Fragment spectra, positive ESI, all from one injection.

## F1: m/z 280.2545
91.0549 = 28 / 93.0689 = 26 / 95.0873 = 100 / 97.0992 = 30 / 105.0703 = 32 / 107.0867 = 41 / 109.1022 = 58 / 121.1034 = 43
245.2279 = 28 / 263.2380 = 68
No formula scored well. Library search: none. RT = 5.0 min

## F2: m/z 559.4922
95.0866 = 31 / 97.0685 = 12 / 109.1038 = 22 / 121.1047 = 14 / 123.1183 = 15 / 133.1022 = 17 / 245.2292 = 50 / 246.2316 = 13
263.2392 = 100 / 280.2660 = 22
Fragments with one fitting formula: 123.1183 C9H15+, 95.0866 C7H11+. No formula scored well. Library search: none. RT = 5.0 min

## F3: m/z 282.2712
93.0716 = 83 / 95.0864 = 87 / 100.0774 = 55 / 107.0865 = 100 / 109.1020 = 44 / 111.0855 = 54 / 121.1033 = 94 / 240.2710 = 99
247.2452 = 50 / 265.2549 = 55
No formula scored well. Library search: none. RT = 5.6 min

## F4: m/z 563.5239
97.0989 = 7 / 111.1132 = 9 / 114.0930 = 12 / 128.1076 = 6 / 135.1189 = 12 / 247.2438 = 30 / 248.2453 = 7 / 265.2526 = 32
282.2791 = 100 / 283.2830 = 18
Fragments with one fitting formula: 135.1189 C10H15+. No formula scored well. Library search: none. RT = 5.7 min

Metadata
Organism: Mus musculus
Acquired on: micrOTOF-Q II
Study design: Hearts of C3H/HeJ mice infected with Trypanosoma cruzi were extracted into aqueous and organic fractions and profiled by LC-MS to study determinants of Chagas disease progression. Samples cover different infection durations and extract types, plus QC, blanks and check mixes.
Preparation in this study: Heart tissue extracted into aqueous and organic phases; analysed by LC-MS on a micrOTOF-Q II.
Treatment: infected with Trypanosoma cruzi
Material: heart tissue
Strain: C3H/HeJ
Data set: Determinants of Chagas disease progression
